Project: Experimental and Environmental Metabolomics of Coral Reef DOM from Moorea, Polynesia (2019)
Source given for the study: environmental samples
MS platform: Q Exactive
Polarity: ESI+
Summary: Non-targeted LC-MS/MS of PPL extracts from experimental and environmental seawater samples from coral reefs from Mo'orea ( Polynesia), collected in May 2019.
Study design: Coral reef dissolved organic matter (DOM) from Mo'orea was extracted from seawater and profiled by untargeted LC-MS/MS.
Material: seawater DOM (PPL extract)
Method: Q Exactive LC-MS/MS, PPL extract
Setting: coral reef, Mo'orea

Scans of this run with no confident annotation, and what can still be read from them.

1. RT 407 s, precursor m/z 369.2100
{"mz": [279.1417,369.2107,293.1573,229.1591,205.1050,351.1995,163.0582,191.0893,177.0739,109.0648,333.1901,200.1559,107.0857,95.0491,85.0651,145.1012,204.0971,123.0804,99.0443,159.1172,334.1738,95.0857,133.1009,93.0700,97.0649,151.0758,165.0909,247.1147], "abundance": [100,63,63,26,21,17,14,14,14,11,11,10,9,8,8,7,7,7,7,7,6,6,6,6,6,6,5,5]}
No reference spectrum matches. Formula candidates: C20H33O4S+ (92% of fragment height). If C20H33O4S+: fragment formulas: 351.1995 C20H31O3S+, 293.1573 C17H25O2S+, 279.1417 C16H23O2S+, 229.1591 C16H21O+, 205.1050 C13H17S+, 191.0893 C12H15S+, 177.0739 C11H13S+, 165.0909 C10H13O2+, 163.0582 C10H11S+, 159.1172 C12H15+, 151.0758 C9H11O2+, 145.1012 C11H13+, 133.1009 C10H13+, 123.0804 C8H11O+, 109.0648 C7H9O+, 107.0857 C8H11+, 99.0443 C5H7O2+, 97.0649 C6H9O+, 95.0857 C7H11+, 95.0491 C6H7O+, 93.0700 C7H9+, 85.0651 C5H9O+. Neutral losses: H2O to 351.1995, 2 H2O to 333.1901.

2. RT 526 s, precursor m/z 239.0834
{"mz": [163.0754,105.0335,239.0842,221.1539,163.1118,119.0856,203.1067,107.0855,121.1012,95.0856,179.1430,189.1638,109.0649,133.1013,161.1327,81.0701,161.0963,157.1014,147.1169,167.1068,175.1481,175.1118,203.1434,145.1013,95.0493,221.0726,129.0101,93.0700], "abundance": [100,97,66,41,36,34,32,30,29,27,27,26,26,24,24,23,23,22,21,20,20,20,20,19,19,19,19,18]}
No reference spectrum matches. No confident formula. Neutral losses: H2O to 221.0726, HCl to 203.1067. Fragments with one fitting formula: 163.1118 C11H15O+, 157.1014 C12H13+, 147.1169 C11H15+, 145.1013 C11H13+, 133.1013 C10H13+, 121.1012 C9H13+, 119.0856 C9H11+, 109.0649 C7H9O+, 107.0855 C8H11+, 95.0856 C7H11+, 95.0493 C6H7O+, 93.0700 C7H9+, 81.0701 C6H9+.

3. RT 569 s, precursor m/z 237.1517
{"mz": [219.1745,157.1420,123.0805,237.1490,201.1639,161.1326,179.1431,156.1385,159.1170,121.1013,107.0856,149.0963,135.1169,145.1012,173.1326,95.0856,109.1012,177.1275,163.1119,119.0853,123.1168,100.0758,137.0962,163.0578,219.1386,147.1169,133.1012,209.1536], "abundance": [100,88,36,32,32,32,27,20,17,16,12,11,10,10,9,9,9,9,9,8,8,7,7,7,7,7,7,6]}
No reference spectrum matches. No confident formula.

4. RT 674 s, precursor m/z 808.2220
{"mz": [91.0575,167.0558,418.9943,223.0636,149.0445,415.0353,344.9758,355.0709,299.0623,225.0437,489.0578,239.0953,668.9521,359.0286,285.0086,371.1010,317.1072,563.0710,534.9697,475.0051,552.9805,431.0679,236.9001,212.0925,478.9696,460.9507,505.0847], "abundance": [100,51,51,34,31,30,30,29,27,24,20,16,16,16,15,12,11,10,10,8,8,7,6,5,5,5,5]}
Likely siloxane background ion. Confidence 0.95.

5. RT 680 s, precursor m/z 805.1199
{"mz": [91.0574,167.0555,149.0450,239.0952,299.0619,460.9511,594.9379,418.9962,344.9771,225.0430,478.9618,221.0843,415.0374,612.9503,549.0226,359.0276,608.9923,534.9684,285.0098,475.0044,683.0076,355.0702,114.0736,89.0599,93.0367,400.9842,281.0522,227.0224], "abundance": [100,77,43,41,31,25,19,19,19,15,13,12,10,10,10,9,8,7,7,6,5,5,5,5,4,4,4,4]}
Likely siloxane background ion. Confidence 0.95.

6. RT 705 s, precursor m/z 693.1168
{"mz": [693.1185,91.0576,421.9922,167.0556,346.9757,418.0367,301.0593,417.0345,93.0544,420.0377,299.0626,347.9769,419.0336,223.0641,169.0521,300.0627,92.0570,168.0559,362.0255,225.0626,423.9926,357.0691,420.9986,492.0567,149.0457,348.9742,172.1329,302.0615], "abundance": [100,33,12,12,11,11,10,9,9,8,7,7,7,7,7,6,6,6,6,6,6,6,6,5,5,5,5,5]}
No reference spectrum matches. No confident formula. Fragments with one fitting formula: 172.1329 C9H18NO2+, 168.0559 C10H6N3+, 149.0457 C6H5N4O+, 93.0544 C3H9O3+.

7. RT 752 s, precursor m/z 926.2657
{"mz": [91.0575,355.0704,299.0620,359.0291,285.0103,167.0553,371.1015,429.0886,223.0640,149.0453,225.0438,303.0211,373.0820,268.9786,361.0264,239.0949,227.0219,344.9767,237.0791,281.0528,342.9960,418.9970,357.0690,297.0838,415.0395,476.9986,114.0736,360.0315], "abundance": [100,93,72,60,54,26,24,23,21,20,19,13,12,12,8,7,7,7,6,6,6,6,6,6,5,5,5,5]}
Likely siloxane background ion. Confidence 0.95.

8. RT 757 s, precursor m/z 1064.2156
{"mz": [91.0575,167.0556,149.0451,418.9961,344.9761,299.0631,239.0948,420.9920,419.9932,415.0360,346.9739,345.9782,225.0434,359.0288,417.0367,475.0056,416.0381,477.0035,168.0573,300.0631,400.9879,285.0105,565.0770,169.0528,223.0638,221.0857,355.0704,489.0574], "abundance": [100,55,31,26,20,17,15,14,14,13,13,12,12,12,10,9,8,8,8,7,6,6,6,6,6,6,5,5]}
Likely siloxane background ion. Confidence 0.95.

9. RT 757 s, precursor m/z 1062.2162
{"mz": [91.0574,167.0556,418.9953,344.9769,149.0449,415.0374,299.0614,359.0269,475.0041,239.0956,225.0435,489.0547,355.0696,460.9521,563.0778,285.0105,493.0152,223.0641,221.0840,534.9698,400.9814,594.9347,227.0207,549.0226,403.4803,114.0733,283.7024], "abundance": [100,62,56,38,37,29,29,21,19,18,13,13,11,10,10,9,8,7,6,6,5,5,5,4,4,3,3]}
Likely siloxane background ion. Confidence 0.95.

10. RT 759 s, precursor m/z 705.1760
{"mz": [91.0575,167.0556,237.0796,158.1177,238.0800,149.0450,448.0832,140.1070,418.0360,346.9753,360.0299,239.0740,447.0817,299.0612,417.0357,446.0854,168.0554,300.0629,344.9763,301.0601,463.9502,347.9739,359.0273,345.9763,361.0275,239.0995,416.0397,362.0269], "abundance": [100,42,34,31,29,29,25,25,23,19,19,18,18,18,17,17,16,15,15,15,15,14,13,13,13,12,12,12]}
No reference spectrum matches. No confident formula. Fragments with one fitting formula: 168.0554 C10H6N3+, 158.1177 C8H16NO2+, 149.0450 C5H9O5+, 140.1070 C8H14NO+.

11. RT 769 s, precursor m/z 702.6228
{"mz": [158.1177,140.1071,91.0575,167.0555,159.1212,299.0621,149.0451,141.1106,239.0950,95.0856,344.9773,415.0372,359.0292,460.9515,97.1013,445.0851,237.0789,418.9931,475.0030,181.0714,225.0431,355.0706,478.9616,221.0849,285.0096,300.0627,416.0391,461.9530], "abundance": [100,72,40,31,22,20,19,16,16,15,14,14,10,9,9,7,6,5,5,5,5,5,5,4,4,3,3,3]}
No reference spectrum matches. No confident formula. Fragments with one fitting formula: 158.1177 C8H16NO2+, 149.0451 C5H9O5+, 140.1071 C8H14NO+, 97.1013 C7H13+, 95.0856 C7H11+.

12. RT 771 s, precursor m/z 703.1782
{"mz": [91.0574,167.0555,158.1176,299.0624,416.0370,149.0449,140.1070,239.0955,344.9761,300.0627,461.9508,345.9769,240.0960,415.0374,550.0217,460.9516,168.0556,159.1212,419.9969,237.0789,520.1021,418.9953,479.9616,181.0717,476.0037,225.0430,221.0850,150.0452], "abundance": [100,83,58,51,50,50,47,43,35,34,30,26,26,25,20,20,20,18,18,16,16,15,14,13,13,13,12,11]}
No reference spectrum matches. No confident formula. Fragments with one fitting formula: 168.0556 C10H6N3+, 158.1176 C8H16NO2+, 149.0449 C5H9O5+, 140.1070 C8H14NO+.
